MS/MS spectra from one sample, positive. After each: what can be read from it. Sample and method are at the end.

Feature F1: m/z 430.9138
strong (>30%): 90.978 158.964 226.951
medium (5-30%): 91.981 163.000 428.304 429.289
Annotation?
Likely inorganic or metal-containing ion. tR 679 s.

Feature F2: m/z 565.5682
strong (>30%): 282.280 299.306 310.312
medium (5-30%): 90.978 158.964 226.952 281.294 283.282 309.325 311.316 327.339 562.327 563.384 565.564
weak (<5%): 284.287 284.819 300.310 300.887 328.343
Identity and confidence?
Best ion formula, uncertain: C36H73N2O2+. This spectrum alone may not be enough to confirm it. tR 625 s.
Structure candidates for C36H72N2O2 [M+H]+, most likely first: N-[2-(hexadecanoylamino)ethyl]octadecanamide, CCCCCCCCCCCCCCCCCC(=O)NCCNC(=O)CCCCCCCCCCCCCCC: 11%; CCCCCCCCCCCCCCCC(=O)NCCN(CC)C(=O)CCCCCCCCCCCCCCC (in silico): 5%; something else: 84%

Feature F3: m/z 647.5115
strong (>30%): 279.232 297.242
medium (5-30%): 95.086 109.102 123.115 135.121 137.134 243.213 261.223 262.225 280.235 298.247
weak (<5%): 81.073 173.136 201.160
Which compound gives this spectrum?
Fragments: 279.232 C18H31O2+, 261.223 C18H29O+. Best ion formula, uncertain: C36H71O9+. tR 388 s.

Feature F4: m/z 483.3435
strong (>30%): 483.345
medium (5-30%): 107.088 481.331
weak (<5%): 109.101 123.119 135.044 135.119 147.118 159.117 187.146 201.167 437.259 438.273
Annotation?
By mass alone: 159.117 C12H15+, 147.118 C11H15+, 109.101 C8H13+. tR 386 s.

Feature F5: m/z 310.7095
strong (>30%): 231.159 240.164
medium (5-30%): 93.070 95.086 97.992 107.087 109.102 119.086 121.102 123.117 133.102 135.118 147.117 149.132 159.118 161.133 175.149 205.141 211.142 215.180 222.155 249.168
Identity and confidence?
By mass alone: 109.102 C8H13+, 107.087 C8H11+, 95.086 C7H11+, 93.070 C7H9+. tR 457 s.

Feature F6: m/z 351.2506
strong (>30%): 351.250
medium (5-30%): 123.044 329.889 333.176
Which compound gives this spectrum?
The ion is C19H36NaO4+. This ion alone may not settle the call. tR 409 s.

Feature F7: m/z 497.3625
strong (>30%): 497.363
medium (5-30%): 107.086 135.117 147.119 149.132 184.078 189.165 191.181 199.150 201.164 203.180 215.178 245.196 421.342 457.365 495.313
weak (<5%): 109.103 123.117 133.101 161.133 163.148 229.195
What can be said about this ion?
By mass alone: 163.148 C12H19+, 161.133 C12H17+, 147.119 C11H15+, 135.117 C10H15+, 133.101 C10H13+, 123.117 C9H15+, 109.103 C8H13+, 107.086 C8H11+. tR 405 s.

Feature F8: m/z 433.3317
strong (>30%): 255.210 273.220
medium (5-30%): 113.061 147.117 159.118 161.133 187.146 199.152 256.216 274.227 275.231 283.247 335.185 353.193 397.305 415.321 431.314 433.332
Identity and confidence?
Neutral losses: H2O to 415.321. Best ion formula, uncertain: C27H45O4+. This spectrum alone may not be enough to confirm it. tR 446 s.

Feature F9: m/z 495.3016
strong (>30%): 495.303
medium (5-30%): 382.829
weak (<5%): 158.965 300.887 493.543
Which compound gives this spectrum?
The ion is C29H45NaO3P+. This ion alone may not settle the call. tR 571 s.

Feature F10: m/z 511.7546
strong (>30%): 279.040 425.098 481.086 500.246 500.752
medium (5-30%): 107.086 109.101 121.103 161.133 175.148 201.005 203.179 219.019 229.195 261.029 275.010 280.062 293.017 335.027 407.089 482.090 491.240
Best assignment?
By mass alone: 161.133 C12H17+, 109.101 C8H13+, 107.086 C8H11+. tR 341 s.

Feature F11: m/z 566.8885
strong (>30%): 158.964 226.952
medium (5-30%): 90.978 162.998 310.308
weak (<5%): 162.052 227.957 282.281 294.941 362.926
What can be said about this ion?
Likely inorganic or metal-containing ion. tR 689 s.

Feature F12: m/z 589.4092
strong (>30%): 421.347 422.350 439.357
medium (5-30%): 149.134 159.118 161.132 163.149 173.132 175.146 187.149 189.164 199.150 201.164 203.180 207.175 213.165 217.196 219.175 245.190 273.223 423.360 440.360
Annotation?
Peaks explained: 421.347 C30H45O+, 207.175 C14H23O+, 201.164 C15H21+. Ion C35H57O7+, likely [M+H]+ of C35H56O7; structure open. tR 350 s.

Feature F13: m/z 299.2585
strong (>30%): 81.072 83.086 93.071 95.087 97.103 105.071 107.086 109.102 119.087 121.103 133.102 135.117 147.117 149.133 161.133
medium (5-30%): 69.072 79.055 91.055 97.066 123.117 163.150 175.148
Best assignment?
Fragment formulas: 133.102 C10H13+, 109.102 C8H13+. The ion is C18H35O3+. tR 421 s.

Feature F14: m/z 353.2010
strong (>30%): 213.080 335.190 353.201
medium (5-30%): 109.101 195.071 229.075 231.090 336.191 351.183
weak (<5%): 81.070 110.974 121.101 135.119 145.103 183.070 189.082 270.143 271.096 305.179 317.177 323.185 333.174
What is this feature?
By mass alone: 121.101 C9H13+, 81.070 C6H9+. tR 360 s.

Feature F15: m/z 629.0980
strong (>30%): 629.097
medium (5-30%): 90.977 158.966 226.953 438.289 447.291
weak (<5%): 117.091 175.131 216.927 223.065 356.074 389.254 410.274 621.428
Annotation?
Likely inorganic or metal-containing ion. tR 659 s.

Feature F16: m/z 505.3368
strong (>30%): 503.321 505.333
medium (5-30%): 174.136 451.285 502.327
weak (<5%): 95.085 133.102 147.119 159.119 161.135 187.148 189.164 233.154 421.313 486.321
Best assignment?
By mass alone: 159.119 C12H15+, 133.102 C10H13+. tR 330 s.

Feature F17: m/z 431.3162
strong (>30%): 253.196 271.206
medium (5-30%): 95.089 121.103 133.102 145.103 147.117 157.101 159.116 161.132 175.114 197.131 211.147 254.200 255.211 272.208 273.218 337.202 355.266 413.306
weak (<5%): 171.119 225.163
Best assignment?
Neutral losses: H2O to 413.306. By mass alone: 157.101 C12H13+, 147.117 C11H15+, 133.102 C10H13+. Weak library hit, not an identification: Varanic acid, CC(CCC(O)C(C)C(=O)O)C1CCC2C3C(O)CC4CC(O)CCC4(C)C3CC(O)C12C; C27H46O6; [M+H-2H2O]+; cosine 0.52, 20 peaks. tR 424 s.

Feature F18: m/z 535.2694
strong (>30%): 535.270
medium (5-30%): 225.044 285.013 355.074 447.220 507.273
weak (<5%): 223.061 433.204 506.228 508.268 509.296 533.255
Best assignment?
Likely siloxane background ion. This scan alone may not settle the call. tR 525 s.

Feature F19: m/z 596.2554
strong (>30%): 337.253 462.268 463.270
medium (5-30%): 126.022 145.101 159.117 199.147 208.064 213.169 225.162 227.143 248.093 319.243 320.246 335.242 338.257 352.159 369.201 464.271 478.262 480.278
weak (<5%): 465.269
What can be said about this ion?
Fragments: 337.253 C24H33O+, 319.243 C24H31+, 208.064 C7H14NO4S+, 126.022 C2H8NO3S+. [M+H]+ of C26H45NO10S2; a weak lead is 3-Sulfocholyltaurine, CC(CCC(=O)NCCS(=O)(=O)O)C1CCC2C3C(O)CC4CC(OS(=O)(=O)O)CCC4(C)C3CC(O)C12C or something close to it. tR 312 s.
Structure candidates for C26H45NO10S2 [M+H]+, most likely first: 3-Sulfocholyltaurine, CC(CCC(=O)NCCS(=O)(=O)O)C1CCC2C3C(O)CC4CC(OS(=O)(=O)O)CCC4(C)C3CC(O)C12C: 40%; CC(CCC(=O)NCCS(=O)(=O)O)C1CCC2C3C(OS(=O)(=O)O)CC4CC(O)CCC4(C)C3CC(O)C12C: 13%; CC(CCC(=O)NCCS(=O)(=O)O)C1CCC2C3C(OS(=O)(=O)O)C(O)C4CC(O)CCC4(C)C3CCC12C: 6%; something else: 41%

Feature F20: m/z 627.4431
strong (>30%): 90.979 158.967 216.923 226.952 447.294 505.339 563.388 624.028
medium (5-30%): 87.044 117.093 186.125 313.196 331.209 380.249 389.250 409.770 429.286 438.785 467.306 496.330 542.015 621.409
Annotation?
By mass alone: 117.093 C6H13O2+, 87.044 C4H7O2+. tR 663 s.

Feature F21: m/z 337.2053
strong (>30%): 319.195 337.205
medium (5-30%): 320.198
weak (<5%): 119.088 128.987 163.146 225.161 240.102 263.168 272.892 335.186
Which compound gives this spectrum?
Neutral losses: H2O to 319.195. Formula candidates: C16H33O5S+, score 0.11. tR 422 s.

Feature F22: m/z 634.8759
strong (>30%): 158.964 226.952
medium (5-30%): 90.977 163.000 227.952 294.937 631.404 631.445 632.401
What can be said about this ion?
Likely inorganic or metal-containing ion. tR 680 s.

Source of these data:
Sample origin: Mus musculus
Mass spectrometer: maXis
Preparation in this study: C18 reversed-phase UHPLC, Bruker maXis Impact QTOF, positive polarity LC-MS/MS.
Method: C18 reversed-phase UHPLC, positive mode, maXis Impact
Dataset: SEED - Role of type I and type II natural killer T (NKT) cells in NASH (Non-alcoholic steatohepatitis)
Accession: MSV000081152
